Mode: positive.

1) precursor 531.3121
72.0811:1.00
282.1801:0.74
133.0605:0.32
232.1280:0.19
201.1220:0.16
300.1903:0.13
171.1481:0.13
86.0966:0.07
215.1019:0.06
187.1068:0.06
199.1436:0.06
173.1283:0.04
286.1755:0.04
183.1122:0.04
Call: By mass alone: 86.0966 C5H12N+, 72.0811 C4H10N+. Formula: undetermined. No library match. Retention time: 9.3 min.

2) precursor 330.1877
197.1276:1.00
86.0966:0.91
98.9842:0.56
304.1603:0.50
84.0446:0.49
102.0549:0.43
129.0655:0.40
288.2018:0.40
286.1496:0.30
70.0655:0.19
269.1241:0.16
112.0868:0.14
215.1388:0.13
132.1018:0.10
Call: By mass alone: 132.1018 C6H14NO2+, 129.0655 C5H9N2O2+, 112.0868 C5H10N3+, 102.0549 C4H8NO2+, 86.0966 C5H12N+, 84.0446 C4H6NO+, 70.0655 C4H8N+. Formula: undetermined. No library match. Retention time: 9.3 min.

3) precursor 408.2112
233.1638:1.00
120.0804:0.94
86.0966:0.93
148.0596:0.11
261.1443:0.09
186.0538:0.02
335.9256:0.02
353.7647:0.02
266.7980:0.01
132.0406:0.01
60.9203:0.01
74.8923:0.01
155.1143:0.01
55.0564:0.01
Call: Ion C20H30N3O6+, likely [M+H]+ of C20H29N3O6; structure open. Likely class: Polypeptides. (p = 0.98). Retention time: 9.3 min.
Candidates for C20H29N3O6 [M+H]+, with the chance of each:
- Leu-Phe-Glu, CC(C)CC(N)C(=O)NC(Cc1ccccc1)C(=O)NC(CCC(=O)O)C(=O)O (0.28)
- Ile-Phe-Glu, CCC(C)C(N)C(=O)NC(Cc1ccccc1)C(=O)NC(CCC(=O)O)C(=O)O (0.17)
- something else (0.55)
Fragment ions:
- m/z 86.0966 C5H12N+
- m/z 120.0804 C8H10N+
- m/z 148.0596 C5H10NO4+
- m/z 233.1638 C14H21N2O+ (C6H9NO5 lost)
- m/z 261.1443 C11H21N2O5+ (C9H9NO lost)

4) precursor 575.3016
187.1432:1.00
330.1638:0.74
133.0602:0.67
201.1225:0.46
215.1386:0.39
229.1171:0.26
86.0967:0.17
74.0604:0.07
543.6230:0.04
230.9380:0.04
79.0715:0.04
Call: By mass alone: 86.0967 C5H12N+, 74.0604 C3H8NO+. Formula: undetermined. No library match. Retention time: 9.5 min.

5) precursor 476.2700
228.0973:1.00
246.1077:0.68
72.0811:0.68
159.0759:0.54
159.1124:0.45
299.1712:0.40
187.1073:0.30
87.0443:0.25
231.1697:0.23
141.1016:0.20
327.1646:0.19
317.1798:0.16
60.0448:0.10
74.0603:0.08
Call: By mass alone: 159.1124 C7H15N2O2+, 159.0759 C6H11N2O3+, 87.0443 C4H7O2+, 74.0603 C3H8NO+, 72.0811 C4H10N+, 60.0448 C2H6NO+. Formula: undetermined. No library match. Retention time: 9.5 min.

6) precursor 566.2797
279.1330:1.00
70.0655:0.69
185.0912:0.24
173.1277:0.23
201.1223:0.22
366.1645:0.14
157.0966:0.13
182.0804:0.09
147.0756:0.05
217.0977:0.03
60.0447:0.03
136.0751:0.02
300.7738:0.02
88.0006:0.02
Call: Ion formula probably C26H40N5O9+. (p = 0.79). Retention time: 9.6 min.
Fragment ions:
- m/z 70.0655 C4H8N+
- m/z 147.0756 C5H11N2O3+
- m/z 157.0966 C7H13N2O2+
- m/z 173.1277 C8H17N2O2+
- m/z 182.0804 C9H12NO3+
- m/z 185.0912 C8H13N2O3+
- m/z 201.1223 C9H17N2O3+
- m/z 279.1330 C14H19N2O4+
- m/z 366.1645 C17H24N3O6+

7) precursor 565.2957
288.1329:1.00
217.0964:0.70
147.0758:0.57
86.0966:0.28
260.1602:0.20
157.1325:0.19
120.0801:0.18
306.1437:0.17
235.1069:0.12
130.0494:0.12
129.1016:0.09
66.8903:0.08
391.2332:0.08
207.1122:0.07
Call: By mass alone: 147.0758 C5H11N2O3+, 130.0494 C5H8NO3+, 120.0801 C8H10N+, 86.0966 C5H12N+. Formula: undetermined. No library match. Retention time: 9.6 min.

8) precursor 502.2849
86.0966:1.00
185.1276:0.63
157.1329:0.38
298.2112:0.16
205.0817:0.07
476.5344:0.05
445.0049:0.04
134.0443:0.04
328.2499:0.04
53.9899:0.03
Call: Ion formula probably C22H40N5O8+. (p = 0.68). Retention time: 9.6 min.
Fragment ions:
- m/z 86.0966 C5H12N+
- m/z 157.1329 C8H17N2O+
- m/z 185.1276 C9H17N2O2+
- m/z 205.0817 C7H13N2O5+
- m/z 298.2112 C15H28N3O3+

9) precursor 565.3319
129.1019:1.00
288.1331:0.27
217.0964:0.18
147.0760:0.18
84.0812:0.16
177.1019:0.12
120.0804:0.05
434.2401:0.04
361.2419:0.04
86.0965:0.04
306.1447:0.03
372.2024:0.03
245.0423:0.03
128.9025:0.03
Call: By mass alone: 147.0760 C5H11N2O3+, 129.1019 C6H13N2O+, 120.0804 C8H10N+, 84.0812 C5H10N+. Candidate ion formulas, none certain: C27H45N6O7+ (score 0.10, explains 84%). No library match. Retention time: 9.7 min.

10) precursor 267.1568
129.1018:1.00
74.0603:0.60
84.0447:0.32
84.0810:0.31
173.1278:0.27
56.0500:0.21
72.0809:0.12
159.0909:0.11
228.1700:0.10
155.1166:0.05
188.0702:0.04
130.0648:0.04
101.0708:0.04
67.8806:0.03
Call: By mass alone: 159.0909 C10H11N2+, 129.1018 C6H13N2O+, 84.0810 C5H10N+, 74.0603 C3H8NO+, 72.0809 C4H10N+, 56.0500 C3H6N+. Formula: undetermined. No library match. Retention time: 9.7 min.

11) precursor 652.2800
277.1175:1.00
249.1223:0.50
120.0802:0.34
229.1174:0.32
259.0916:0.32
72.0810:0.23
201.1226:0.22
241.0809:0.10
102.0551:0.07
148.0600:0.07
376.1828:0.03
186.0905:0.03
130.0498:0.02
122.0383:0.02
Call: Ion formula probably C29H42N5O12+. (p = 0.51). Retention time: 9.7 min.
Fragment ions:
- m/z 72.0810 C4H10N+
- m/z 102.0551 C4H8NO2+
- m/z 120.0802 C8H10N+
- m/z 148.0600 C5H10NO4+
- m/z 201.1226 C9H17N2O3+
- m/z 229.1174 C10H17N2O4+
- m/z 241.0809 C10H13N2O5+
- m/z 249.1223 C13H17N2O3+
- m/z 259.0916 C10H15N2O6+
- m/z 277.1175 C14H17N2O4+

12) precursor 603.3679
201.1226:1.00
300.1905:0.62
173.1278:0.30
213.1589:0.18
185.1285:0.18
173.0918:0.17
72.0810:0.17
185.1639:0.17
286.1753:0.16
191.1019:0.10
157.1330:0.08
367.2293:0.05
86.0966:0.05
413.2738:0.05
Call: Ion C27H51N6O9+, likely [M+H]+ of C27H50N6O9; structure open. (p = 0.71). Retention time: 9.8 min.
Fragment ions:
- m/z 72.0810 C4H10N+
- m/z 86.0966 C5H12N+
- m/z 157.1330 C8H17N2O+
- m/z 173.0918 C7H13N2O3+
- m/z 173.1278 C8H17N2O2+
- m/z 185.1285 C9H17N2O2+
- m/z 185.1639 C10H21N2O+
- m/z 191.1019 C7H15N2O4+
- m/z 201.1226 C9H17N2O3+
- m/z 213.1589 C11H21N2O2+
- m/z 286.1753 C13H24N3O4+
- m/z 300.1905 C14H26N3O4+
- m/z 367.2293 C13H31N6O6+

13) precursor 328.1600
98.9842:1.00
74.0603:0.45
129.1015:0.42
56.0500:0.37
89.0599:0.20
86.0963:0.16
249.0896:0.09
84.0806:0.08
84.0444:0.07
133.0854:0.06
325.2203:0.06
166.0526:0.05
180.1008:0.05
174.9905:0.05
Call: By mass alone: 133.0854 C6H13O3+, 89.0599 C4H9O2+, 86.0963 C5H12N+, 84.0806 C5H10N+, 84.0444 C4H6NO+, 74.0603 C3H8NO+, 56.0500 C3H6N+. Formula: undetermined. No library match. Retention time: 9.8 min.

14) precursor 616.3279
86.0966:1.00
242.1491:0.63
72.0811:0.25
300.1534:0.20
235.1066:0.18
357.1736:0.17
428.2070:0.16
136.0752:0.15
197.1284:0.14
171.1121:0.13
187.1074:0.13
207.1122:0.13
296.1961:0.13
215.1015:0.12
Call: By mass alone: 136.0752 C8H10NO+, 86.0966 C5H12N+, 72.0811 C4H10N+. Formula: undetermined. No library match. Retention time: 9.9 min.

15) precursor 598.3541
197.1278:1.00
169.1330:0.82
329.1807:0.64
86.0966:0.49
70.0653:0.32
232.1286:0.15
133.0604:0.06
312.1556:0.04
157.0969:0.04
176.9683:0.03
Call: By mass alone: 169.1330 C9H17N2O+, 86.0966 C5H12N+, 70.0653 C4H8N+. Formula: undetermined. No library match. Retention time: 9.9 min.

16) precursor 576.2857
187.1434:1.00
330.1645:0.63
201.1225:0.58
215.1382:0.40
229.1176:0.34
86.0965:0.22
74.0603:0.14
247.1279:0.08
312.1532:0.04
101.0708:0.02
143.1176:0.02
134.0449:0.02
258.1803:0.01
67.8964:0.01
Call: By mass alone: 86.0965 C5H12N+, 74.0603 C3H8NO+. Candidate ion formulas, none certain: C33H42N3O4S+ (score 0.18, explains 89%). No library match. Retention time: 10.0 min.

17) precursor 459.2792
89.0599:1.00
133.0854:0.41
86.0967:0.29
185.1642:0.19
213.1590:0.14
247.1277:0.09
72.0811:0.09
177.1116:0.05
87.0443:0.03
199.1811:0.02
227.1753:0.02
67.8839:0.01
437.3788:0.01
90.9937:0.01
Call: By mass alone: 133.0854 C6H13O3+, 89.0599 C4H9O2+, 86.0967 C5H12N+, 72.0811 C4H10N+. Candidate ion formulas, none certain: C21H39N4O7+ (score 0.31, explains 89%). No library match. Retention time: 10.0 min.

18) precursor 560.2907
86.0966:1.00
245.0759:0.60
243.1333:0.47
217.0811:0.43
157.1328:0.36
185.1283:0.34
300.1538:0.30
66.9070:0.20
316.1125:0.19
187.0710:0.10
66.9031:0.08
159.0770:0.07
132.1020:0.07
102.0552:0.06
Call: Ion formula probably C24H42N5O10+. (p = 0.79). Retention time: 10.0 min.
Candidates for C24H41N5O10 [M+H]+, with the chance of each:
- CCC(C)C(N)C(=O)NC(C)C(=O)NC(CC(=O)O)C(=O)NC(CCC(=O)O)C(=O)NC(C(=O)O)C(C)CC (0.13)
- CCC(C)C(NC(=O)C(C)NC(=O)C(CC(C)C)NC(=O)C(N)CCC(=O)O)C(=O)NC(CC(=O)O)C(=O)O (0.12)
- CC(C)CC(NC(=O)C(C)N)C(=O)NC(CC(C)C)C(=O)NC(CCC(=O)O)C(=O)NC(CC(=O)O)C(=O)O (in silico) (0.03)
- something else (0.72)
Fragment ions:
- m/z 86.0966 C5H12N+
- m/z 102.0552 C4H8NO2+
- m/z 132.1020 C6H14NO2+
- m/z 157.1328 C8H17N2O+
- m/z 159.0770 C6H11N2O3+
- m/z 185.1283 C9H17N2O2+
- m/z 187.0710 C7H11N2O4+
- m/z 217.0811 C8H13N2O5+
- m/z 243.1333 C11H19N2O4+
- m/z 245.0759 C9H13N2O6+
- m/z 300.1538 C13H22N3O5+
- m/z 316.1125 C12H18N3O7+

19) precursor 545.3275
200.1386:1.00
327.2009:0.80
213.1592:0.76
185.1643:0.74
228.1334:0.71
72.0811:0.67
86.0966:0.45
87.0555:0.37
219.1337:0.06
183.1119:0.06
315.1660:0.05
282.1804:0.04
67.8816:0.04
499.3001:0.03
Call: Ion formula probably C24H45N6O8+. (p = 0.72). Retention time: 10.1 min.
Candidates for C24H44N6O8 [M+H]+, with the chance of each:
- CC(C)CC(N)C(=O)NC(C(=O)NC(C(=O)NC(C(=O)NC(CC(N)=O)C(=O)O)C(C)O)C(C)C)C(C)C (0.07)
- CCC(C)C(NC(=O)C(N)C(C)C)C(=O)NC(CC(N)=O)C(=O)NC(CC(C)C)C(=O)NC(CO)C(=O)O (in silico) (0.04)
- something else (0.89)
Fragment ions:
- m/z 72.0811 C4H10N+
- m/z 86.0966 C5H12N+
- m/z 87.0555 C3H7N2O+
- m/z 183.1119 C9H15N2O2+
- m/z 185.1643 C10H21N2O+
- m/z 200.1386 C9H18N3O2+
- m/z 213.1592 C11H21N2O2+
- m/z 219.1337 C9H19N2O4+
- m/z 228.1334 C10H18N3O3+
- m/z 315.1660 C13H23N4O5+
- m/z 327.2009 C14H31O8+

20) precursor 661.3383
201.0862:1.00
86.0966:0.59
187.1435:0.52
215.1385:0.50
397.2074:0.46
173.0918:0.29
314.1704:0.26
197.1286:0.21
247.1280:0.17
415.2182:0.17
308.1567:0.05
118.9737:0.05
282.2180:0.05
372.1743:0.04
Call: By mass alone: 173.0918 C7H13N2O3+, 86.0966 C5H12N+. Formula: undetermined. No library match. Retention time: 10.1 min.

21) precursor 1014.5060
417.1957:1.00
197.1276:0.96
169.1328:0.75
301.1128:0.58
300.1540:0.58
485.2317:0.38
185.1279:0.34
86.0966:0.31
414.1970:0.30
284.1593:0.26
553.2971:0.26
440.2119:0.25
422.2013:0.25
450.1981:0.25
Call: By mass alone: 86.0966 C5H12N+. Formula: undetermined. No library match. Retention time: 10.3 min.

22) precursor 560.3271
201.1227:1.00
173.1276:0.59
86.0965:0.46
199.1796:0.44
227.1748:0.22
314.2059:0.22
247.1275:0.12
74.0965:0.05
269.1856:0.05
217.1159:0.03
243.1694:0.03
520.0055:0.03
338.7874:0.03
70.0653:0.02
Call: [M+H]+ of C25H45N5O9; a weak lead is CCC(C)C(NC(=O)C(CC(C)C)NC(=O)C(N)CO)C(=O)NC(CC(=O)O)C(=O)NC(CC(C)C)C(=O)O or something close to it. (p = 0.51). Retention time: 10.3 min.
Fragment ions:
- m/z 74.0965 C4H12N+
- m/z 86.0965 C5H12N+
- m/z 173.1276 C8H17N2O2+
- m/z 199.1796 C11H23N2O+
- m/z 201.1227 C9H17N2O3+
- m/z 227.1748 C12H23N2O2+
- m/z 269.1856 C14H25N2O3+
- m/z 314.2059 C15H28N3O4+

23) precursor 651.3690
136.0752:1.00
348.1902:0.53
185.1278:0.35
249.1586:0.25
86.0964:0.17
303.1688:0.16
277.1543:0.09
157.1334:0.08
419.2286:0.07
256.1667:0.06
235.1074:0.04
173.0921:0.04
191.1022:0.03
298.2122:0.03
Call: By mass alone: 157.1334 C8H17N2O+, 136.0752 C8H10NO+, 86.0964 C5H12N+. Formula: undetermined. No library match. Retention time: 10.3 min.

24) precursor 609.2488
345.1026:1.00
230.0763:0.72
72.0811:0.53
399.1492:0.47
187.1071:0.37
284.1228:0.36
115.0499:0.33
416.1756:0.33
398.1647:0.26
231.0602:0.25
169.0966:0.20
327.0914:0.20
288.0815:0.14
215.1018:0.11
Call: Ion formula probably C26H37N6O11+. (p = 0.52). Retention time: 10.3 min.
Candidates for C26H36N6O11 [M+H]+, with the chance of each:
- CC(C)C(N)C(=O)NC(CC(N)=O)C(=O)NC(CC(=O)O)C(=O)NC(CC(=O)O)C(=O)NC(Cc1ccccc1)C(=O)O (in silico) (0.11)
- something else (0.89)
Fragment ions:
- m/z 72.0811 C4H10N+
- m/z 115.0499 C4H7N2O2+
- m/z 169.0966 C8H13N2O2+
- m/z 187.1071 C8H15N2O3+
- m/z 215.1018 C9H15N2O4+
- m/z 230.0763 C8H12N3O5+
- m/z 231.0602 C8H11N2O6+
- m/z 284.1228 C12H18N3O5+
- m/z 345.1026 C12H17N4O8+
- m/z 398.1647 C15H28NO11+
- m/z 399.1492 C16H23N4O8+
- m/z 416.1756 C16H26N5O8+ (C10H11NO3 lost)

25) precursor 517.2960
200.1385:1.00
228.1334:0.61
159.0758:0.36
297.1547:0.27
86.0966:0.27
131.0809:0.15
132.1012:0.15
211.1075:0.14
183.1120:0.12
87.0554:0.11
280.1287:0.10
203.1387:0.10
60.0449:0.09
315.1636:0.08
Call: By mass alone: 159.0758 C6H11N2O3+, 131.0809 C5H11N2O2+, 87.0554 C3H7N2O+, 86.0966 C5H12N+, 60.0449 C2H6NO+. Formula: undetermined. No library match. Retention time: 10.3 min.

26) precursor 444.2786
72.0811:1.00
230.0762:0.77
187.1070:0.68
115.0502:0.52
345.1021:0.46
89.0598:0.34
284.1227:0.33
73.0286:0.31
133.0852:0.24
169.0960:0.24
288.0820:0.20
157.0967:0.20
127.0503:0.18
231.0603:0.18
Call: By mass alone: 157.0967 C7H13N2O2+, 127.0503 C5H7N2O2+, 115.0502 C4H7N2O2+, 89.0598 C4H9O2+, 73.0286 C3H5O2+, 72.0811 C4H10N+. Formula: undetermined. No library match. Retention time: 10.3 min.

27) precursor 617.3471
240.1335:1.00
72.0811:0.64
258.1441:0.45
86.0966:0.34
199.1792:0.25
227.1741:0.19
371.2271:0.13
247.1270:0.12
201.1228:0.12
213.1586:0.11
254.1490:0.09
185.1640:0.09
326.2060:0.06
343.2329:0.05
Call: Ion formula probably C27H49N6O10+. (p = 0.82). Retention time: 10.4 min.
Fragment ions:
- m/z 72.0811 C4H10N+
- m/z 86.0966 C5H12N+
- m/z 185.1640 C10H21N2O+
- m/z 201.1228 C9H17N2O3+
- m/z 213.1586 C11H21N2O2+
- m/z 240.1335 C11H18N3O3+
- m/z 254.1490 C12H20N3O3+
- m/z 258.1441 C11H20N3O4+
- m/z 343.2329 C16H31N4O4+

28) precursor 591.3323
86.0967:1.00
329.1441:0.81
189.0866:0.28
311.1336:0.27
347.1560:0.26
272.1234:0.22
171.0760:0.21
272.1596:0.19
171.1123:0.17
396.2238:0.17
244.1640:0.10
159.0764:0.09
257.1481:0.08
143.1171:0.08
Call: By mass alone: 171.1123 C8H15N2O2+, 171.0760 C7H11N2O3+, 159.0764 C6H11N2O3+, 86.0967 C5H12N+. Candidate ion formulas, none certain: C25H47N6O10+ (score 0.17, explains 100%). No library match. Retention time: 10.4 min.

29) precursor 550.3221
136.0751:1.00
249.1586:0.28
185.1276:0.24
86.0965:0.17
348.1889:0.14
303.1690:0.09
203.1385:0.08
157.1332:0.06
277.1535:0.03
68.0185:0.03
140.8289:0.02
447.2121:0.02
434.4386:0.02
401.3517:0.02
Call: By mass alone: 157.1332 C8H17N2O+, 136.0751 C8H10NO+, 86.0965 C5H12N+. Formula: undetermined. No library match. Retention time: 10.4 min.

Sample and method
Sample origin: Planococcus maritimus
Acquired on: Q Exactive Plus
Preparation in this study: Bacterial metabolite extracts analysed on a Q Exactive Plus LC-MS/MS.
Setting: Wadden Sea isolate
Material: bacterial metabolite extract
Dataset: microbeMASST submission MPI Bremen
Keywords: Bacteria, Metabolite extract
